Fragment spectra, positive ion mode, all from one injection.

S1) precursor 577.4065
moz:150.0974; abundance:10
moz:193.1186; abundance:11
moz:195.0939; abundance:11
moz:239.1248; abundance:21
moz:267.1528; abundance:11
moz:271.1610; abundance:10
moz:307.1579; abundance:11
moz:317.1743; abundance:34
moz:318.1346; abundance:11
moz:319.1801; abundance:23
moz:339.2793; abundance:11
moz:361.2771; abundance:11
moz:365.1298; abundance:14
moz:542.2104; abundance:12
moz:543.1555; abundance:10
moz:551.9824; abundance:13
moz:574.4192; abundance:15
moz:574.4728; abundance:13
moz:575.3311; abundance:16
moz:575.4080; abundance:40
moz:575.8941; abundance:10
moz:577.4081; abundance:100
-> No confident formula. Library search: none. Retention 8.1 min.

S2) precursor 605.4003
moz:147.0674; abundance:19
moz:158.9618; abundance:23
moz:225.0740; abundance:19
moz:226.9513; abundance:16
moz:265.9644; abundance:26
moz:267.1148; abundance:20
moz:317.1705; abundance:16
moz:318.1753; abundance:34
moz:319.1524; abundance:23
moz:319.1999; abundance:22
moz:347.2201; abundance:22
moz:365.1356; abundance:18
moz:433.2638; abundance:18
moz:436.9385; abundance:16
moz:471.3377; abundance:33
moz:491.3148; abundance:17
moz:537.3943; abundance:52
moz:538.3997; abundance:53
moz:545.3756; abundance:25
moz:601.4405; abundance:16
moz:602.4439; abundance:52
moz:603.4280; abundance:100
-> No confident formula. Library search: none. Retention 8.2 min.

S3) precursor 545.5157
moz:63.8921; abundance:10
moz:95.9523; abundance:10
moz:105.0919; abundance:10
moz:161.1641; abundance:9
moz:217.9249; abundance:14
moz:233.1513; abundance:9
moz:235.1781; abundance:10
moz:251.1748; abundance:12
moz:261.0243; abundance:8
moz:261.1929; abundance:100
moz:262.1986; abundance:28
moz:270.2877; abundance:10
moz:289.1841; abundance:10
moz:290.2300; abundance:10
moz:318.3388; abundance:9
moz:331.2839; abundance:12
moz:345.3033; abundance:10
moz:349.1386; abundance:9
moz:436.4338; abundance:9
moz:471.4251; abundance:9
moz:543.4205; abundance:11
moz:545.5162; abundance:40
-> By mass alone: 161.1641 C8H21N2O+, 105.0919 C5H13O2+. No confident formula. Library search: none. Retention 8.4 min.

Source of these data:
Organism listed for the study: Homo sapiens
Mass spectrometer: maXis
Study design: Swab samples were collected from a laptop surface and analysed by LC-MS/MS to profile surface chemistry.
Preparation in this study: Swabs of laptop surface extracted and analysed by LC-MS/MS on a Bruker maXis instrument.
Setting: laptop surface
Material: laptop surface swab
Dataset: laptop v3
Keywords: Laptop
MassIVE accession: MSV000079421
